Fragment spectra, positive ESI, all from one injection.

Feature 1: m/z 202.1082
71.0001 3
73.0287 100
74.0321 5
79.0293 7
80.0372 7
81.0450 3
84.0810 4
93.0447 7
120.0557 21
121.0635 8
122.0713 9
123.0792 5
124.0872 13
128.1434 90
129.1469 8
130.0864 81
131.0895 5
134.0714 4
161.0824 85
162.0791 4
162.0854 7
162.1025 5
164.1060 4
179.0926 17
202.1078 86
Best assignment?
Best ion formula, uncertain: C9H16NO4+. A better scan would help confirm this. RT 7.7 min.

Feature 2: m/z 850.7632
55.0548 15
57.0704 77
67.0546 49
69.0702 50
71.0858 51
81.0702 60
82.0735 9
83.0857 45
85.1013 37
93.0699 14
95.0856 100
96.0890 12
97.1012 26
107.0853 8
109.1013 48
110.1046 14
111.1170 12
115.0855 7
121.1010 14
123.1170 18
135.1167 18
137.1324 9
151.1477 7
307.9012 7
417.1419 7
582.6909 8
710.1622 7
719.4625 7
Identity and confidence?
Small ions: 137.1324 C10H17+, 135.1167 C10H15+, 123.1170 C9H15+, 121.1010 C9H13+, 111.1170 C8H15+, 109.1013 C8H13+, 107.0853 C8H11+, 97.1012 C7H13+, 95.0856 C7H11+, 93.0699 C7H9+, 85.1013 C6H13+, 83.0857 C6H11+, 81.0702 C6H9+, 71.0858 C5H11+, 69.0702 C5H9+, 67.0546 C5H7+. No formula scored well. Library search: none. RT 8.0 min.

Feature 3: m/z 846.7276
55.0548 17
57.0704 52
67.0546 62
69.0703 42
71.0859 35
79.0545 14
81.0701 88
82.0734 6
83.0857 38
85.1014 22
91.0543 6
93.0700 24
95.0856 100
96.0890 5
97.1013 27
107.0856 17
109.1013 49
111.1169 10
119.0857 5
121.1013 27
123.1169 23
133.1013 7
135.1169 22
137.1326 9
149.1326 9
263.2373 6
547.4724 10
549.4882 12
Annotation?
Small ions: 149.1326 C11H17+, 137.1326 C10H17+, 135.1169 C10H15+, 133.1013 C10H13+, 123.1169 C9H15+, 121.1013 C9H13+, 119.0857 C9H11+, 111.1169 C8H15+, 109.1013 C8H13+, 107.0856 C8H11+, 97.1013 C7H13+, 95.0856 C7H11+, 93.0700 C7H9+, 91.0543 C7H7+, 85.1014 C6H13+, 83.0857 C6H11+, 81.0701 C6H9+, 79.0545 C6H7+, 71.0859 C5H11+, 69.0703 C5H9+, 67.0546 C5H7+, 57.0704 C4H9+. No formula scored well. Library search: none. RT 7.7 min.

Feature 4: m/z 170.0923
56.0500 5 C3H6N+ (C4H6N2O2 lost)
58.0657 4
59.0609 23 C2H7N2+ (C5H5NO2 lost)
72.0811 13 C4H10N+ (C3H2N2O2 lost)
74.0478 5
82.0653 5 C5H8N+ (C2H4N2O2 lost)
83.0605 19 C4H7N2+ (C3H5NO2 lost)
84.0446 4
86.0966 6 C5H12N+ (C2N2O2 lost)
87.0555 4
97.0636 4
97.0763 4 C5H9N2+ (C2H3NO2 lost)
98.0475 23
98.0714 11 C4H8N3+ (C3H4O2 lost)
99.0917 4
100.0870 5 C4H10N3+ (C3H2O2 lost)
100.1121 100
109.0761 4
110.0714 3
111.0918 13 C6H11N2+ (CHNO2 lost)
112.0507 4
112.0870 6 C5H10N3+ (C2H2O2 lost)
124.0870 44 C6H10N3+ (CH2O2 lost)
124.1121 4
125.0709 4 C6H9N2O+ (CH3NO lost)
126.1026 5 C6H12N3+ (CO2 lost)
139.0741 17 C6H9N3O+•
152.1183 4
Annotation?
Likely formula C7H11N3O2 ([M+H]+, ion C7H12N3O2+). Confidence 0.79. RT 7.9 min.

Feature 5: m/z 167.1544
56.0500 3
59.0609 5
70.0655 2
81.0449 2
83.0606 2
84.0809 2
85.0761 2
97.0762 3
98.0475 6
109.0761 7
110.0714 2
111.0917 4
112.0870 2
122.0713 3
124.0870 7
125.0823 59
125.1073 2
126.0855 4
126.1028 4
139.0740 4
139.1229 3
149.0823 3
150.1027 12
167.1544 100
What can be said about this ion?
Best ion formula, uncertain: C10H19N2+. This ion alone may not settle the call. RT 7.8 min.

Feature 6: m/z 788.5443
60.0813 3
67.0546 3
81.0701 4 C6H9+
86.0966 14 C5H12N+
95.0856 4 C7H11+
124.9999 6 C2H6O4P+
184.0734 100 C5H15NO4P+
185.0768 10
What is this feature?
Likely the lipid PS 36:2 (C42H78NO10P, [M+H]+). Confidence 0.86. RT 8.2 min.

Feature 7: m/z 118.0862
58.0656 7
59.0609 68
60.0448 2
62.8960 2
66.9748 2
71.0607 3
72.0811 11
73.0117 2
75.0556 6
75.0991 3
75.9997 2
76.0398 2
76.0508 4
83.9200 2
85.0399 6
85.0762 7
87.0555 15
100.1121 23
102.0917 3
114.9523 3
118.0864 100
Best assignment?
Ion formula C5H12NO2+; adduct and structure open. RT 7.6 min.

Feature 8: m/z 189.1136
66.0344 7 C4H4N+ (C6H9N3 lost)
67.0295 54 C3H3N2+ (C7H10N2 lost)
80.0498 44 C5H6N+ (C5H7N3 lost)
81.0450 8 C4H5N2+ (C6H8N2 lost)
83.0606 8 C4H7N2+ (C6H6N2 lost)
95.0605 6 C5H7N2+ (C5H6N2 lost)
107.0603 29 C6H7N2+ (C4H6N2 lost)
108.0558 21 C5H6N3+ (C5H7N lost)
109.0398 12
109.0761 9 C6H9N2+ (C4H4N2 lost)
110.0713 12 C5H8N3+ (C5H5N lost)
111.0791 8
112.0871 7 C5H10N3+ (C5H3N lost)
121.0761 7 C7H9N2+ (C3H4N2 lost)
122.0714 14 C6H8N3+ (C4H5N lost)
124.0872 15 C6H10N3+ (C4H3N lost)
136.0870 8 C7H10N3+ (C3H3N lost)
148.0869 22 C8H10N3+ (C2H3N lost)
149.0824 100 C7H9N4+ (C3H4 lost)
150.0851 8
150.0902 15 C7H10N4+•
150.1026 15 C8H12N3+ (C2HN lost)
151.0980 17 C7H11N4+ (C3H2 lost)
163.0980 9 C8H11N4+ (C2H2 lost)
173.0822 12 C9H9N4+ (CH4 lost)
174.1035 5
175.0979 10 C9H11N4+ (CH2 lost)
189.1133 11 C10H13N4+ precursor
Best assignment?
Ion formula C10H13N4+; adduct and structure open. A better scan would help confirm this. Confidence 0.95. RT 8.0 min.

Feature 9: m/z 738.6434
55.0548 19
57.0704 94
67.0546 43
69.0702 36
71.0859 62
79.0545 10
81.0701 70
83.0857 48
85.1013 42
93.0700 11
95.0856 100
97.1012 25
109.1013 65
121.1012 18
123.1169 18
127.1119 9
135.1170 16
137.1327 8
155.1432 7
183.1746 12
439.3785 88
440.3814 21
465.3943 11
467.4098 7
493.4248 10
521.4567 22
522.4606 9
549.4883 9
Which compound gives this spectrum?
Small ions: 155.1432 C10H19O+, 137.1327 C10H17+, 135.1170 C10H15+, 127.1119 C8H15O+, 123.1169 C9H15+, 121.1012 C9H13+, 109.1013 C8H13+, 97.1012 C7H13+, 95.0856 C7H11+, 93.0700 C7H9+, 85.1013 C6H13+, 83.0857 C6H11+, 81.0701 C6H9+, 79.0545 C6H7+, 71.0859 C5H11+, 69.0702 C5H9+, 67.0546 C5H7+, 57.0704 C4H9+. No formula scored well. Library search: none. RT 7.9 min.

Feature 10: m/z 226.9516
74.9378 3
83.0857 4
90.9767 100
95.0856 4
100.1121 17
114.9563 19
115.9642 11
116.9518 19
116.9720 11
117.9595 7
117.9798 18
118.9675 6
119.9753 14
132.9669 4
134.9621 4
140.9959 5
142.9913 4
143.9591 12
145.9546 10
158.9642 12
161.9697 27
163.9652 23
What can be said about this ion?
Likely inorganic or metal-containing ion. Confidence 0.80. RT 8.2 min.

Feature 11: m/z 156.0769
56.0500 5 C3H6N+ (C3H4N2O2 lost)
58.0657 7 C3H8N+ (C3H2N2O2 lost)
59.0608 8 C2H7N2+ (C4H3NO2 lost)
69.0451 41 C3H5N2+ (C3H5NO2 lost)
70.0655 13 C4H8N+ (C2H2N2O2 lost)
72.0811 12 C4H10N+ (C2N2O2 lost)
73.0287 31 C3H5O2+ (C3H5N3 lost)
73.0763 6 C3H9N2+ (C3HNO2 lost)
85.0763 6 C4H9N2+ (C2HNO2 lost)
86.0603 12 C4H8NO+ (C2H2N2O lost)
87.0554 19 C3H7N2O+ (C3H3NO lost)
95.0855 5
97.0761 14 C5H9N2+ (CHNO2 lost)
98.0476 98
98.0965 7
99.0509 5
110.0714 100 C5H8N3+ histidine immonium
111.0917 14
112.0870 12 C5H10N3+ (CO2 lost)
113.1074 29
114.0662 5 C4H8N3O+ (C2H2O lost)
114.0914 7
114.1027 21
138.0664 15 C6H8N3O+ (H2O lost)
138.1027 7
139.0740 95 C6H9N3O+•
140.0773 9
140.1182 7
What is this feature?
Likely histidine, NC(Cc1c[nH]cn1)C(=O)O (C6H9N3O2, [M+H]+). Confidence 0.75. RT 8.1 min.
Chance of each structure for C6H9N3O2 [M+H]+: histidine, NC(Cc1c[nH]cn1)C(=O)O, p=75%; something else, p=25%

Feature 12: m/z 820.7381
55.0548 22 C4H7+
57.0704 64 C4H9+
67.0546 51 C5H7+
69.0703 39 C5H9+
71.0859 46 C5H11+
79.0545 10 C6H7+
81.0701 79 C6H9+
82.0735 6
83.0857 44 C6H11+
85.1013 24 C6H13+
93.0700 18 C7H9+
95.0856 100 C7H11+
96.0889 8
97.1013 29 C7H13+
107.0856 11 C8H11+
109.1013 55 C8H13+
111.1169 12 C8H15+
121.1013 24 C9H13+
123.1169 24 C9H15+
135.1169 19 C10H15+
137.1326 7 C10H17+
149.1326 9 C11H17+
183.1744 9 C12H23O+
265.2529 8 C18H33O+
521.4566 31 C33H61O4+
522.4599 12
523.4718 16 C33H63O4+
524.4765 6
Annotation?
Likely formula C51H94O6 ([M+NH4]+, ion C51H98NO6+). Confidence 0.78. RT 8.1 min.

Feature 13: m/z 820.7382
55.0548 17 C4H7+
57.0704 57 C4H9+
67.0546 45 C5H7+
69.0702 38 C5H9+
71.0859 39 C5H11+
79.0544 13 C6H7+
81.0701 69 C6H9+
83.0857 39 C6H11+
85.1013 25 C6H13+
93.0699 17 C7H9+
95.0856 100 C7H11+
96.0891 10
97.1013 26 C7H13+
107.0856 12 C8H11+
109.1013 57 C8H13+
111.1168 10 C8H15+
121.1013 19 C9H13+
123.1169 22 C9H15+
135.1169 16 C10H15+
137.1326 7 C10H17+
149.1326 7 C11H17+
265.2528 6 C18H33O+
521.4562 32 C33H61O4+
522.4597 12
523.4720 19 C33H63O4+
524.4755 7
547.4728 7 C35H63O4+
575.5048 6 C37H67O4+
What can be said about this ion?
Likely formula C51H94O6 ([M+NH4]+, ion C51H98NO6+). Confidence 0.78. RT 7.8 min.

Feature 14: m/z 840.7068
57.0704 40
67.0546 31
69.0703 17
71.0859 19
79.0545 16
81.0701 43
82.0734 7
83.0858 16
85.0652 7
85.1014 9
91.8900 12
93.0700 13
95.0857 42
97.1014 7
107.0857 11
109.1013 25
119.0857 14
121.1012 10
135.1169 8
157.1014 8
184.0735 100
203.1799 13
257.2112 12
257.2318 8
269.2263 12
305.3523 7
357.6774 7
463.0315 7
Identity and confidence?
Small ions: 157.1014 C12H13+, 135.1169 C10H15+, 121.1012 C9H13+, 119.0857 C9H11+, 109.1013 C8H13+, 107.0857 C8H11+, 97.1014 C7H13+, 95.0857 C7H11+, 93.0700 C7H9+, 85.1014 C6H13+, 85.0652 C5H9O+, 83.0858 C6H11+, 81.0701 C6H9+, 79.0545 C6H7+, 71.0859 C5H11+, 69.0703 C5H9+, 67.0546 C5H7+, 57.0704 C4H9+. No formula scored well. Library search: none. RT 8.1 min.

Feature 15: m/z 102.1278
56.0500 1
58.0656 5 C3H8N+ (C3H8 lost)
59.0609 12
60.0449 1
60.0642 1
72.0811 2 C4H10N+ (C2H6 lost)
74.0968 13 C4H12N+ (C2H4 lost)
84.0809 1
86.0966 1 C5H12N+ (CH4 lost)
102.1278 100 C6H16N+ precursor
Identity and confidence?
Tentatively Triethylamine, CCN(CC)CC (C6H15N, [M+H]+). Class: Organonitrogen compounds. Confidence 0.58. RT 8.0 min.
Chance of each structure for C6H15N [M+H]+: Triethylamine, CCN(CC)CC, p=58%; N,N-dimethylbutylamine, CCCCN(C)C, p=4%; hexylamine, CCCCCCN, p=3%; something else, p=35%

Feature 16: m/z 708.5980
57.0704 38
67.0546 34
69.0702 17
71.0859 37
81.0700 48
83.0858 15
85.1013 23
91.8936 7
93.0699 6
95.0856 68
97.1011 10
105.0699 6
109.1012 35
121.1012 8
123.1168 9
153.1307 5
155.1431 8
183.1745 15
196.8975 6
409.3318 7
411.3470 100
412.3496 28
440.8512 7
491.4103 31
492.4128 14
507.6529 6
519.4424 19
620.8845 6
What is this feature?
Small ions: 155.1431 C10H19O+, 123.1168 C9H15+, 121.1012 C9H13+, 109.1012 C8H13+, 105.0699 C8H9+, 97.1011 C7H13+, 95.0856 C7H11+, 93.0699 C7H9+, 85.1013 C6H13+, 83.0858 C6H11+, 81.0700 C6H9+, 71.0859 C5H11+, 69.0702 C5H9+, 67.0546 C5H7+, 57.0704 C4H9+. No formula scored well. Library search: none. RT 8.0 min.

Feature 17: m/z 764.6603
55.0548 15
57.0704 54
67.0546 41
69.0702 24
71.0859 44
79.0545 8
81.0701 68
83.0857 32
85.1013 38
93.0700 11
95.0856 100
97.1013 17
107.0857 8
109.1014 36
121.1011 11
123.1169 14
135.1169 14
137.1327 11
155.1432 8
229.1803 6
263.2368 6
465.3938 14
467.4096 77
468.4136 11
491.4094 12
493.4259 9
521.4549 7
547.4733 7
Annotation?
Small ions: 155.1432 C10H19O+, 137.1327 C10H17+, 135.1169 C10H15+, 123.1169 C9H15+, 121.1011 C9H13+, 109.1014 C8H13+, 107.0857 C8H11+, 97.1013 C7H13+, 95.0856 C7H11+, 93.0700 C7H9+, 85.1013 C6H13+, 83.0857 C6H11+, 81.0701 C6H9+, 79.0545 C6H7+, 71.0859 C5H11+, 69.0702 C5H9+, 67.0546 C5H7+, 57.0704 C4H9+. No formula scored well. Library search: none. RT 7.7 min.

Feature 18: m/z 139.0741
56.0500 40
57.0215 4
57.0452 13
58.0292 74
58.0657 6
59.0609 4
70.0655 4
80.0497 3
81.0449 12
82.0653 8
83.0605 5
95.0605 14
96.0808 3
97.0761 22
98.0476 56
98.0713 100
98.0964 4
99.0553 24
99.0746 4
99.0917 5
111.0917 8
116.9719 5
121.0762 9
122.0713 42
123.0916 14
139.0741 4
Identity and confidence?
Small ions: 122.0713 C6H8N3+, 99.0553 C4H7N2O+, 98.0713 C4H8N3+, 97.0761 C5H9N2+, 95.0605 C5H7N2+, 82.0653 C5H8N+, 81.0449 C4H5N2+. No formula scored well. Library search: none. RT 8.0 min.

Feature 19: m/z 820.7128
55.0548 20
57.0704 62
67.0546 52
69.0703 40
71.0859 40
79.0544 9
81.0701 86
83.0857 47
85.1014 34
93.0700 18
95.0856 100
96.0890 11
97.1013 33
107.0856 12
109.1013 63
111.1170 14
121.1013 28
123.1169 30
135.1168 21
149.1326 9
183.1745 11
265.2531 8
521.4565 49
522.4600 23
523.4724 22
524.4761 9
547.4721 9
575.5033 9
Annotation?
Small ions: 149.1326 C11H17+, 135.1168 C10H15+, 123.1169 C9H15+, 121.1013 C9H13+, 111.1170 C8H15+, 109.1013 C8H13+, 107.0856 C8H11+, 97.1013 C7H13+, 95.0856 C7H11+, 93.0700 C7H9+, 85.1014 C6H13+, 83.0857 C6H11+, 81.0701 C6H9+, 79.0544 C6H7+, 71.0859 C5H11+, 69.0703 C5H9+, 67.0546 C5H7+. No formula scored well. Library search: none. RT 7.7 min.

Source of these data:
Instrument: Q Exactive
Study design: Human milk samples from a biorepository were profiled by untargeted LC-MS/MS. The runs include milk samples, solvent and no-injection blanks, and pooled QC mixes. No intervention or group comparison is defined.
This injection: method: pooled QC mix; run type: pooled QC
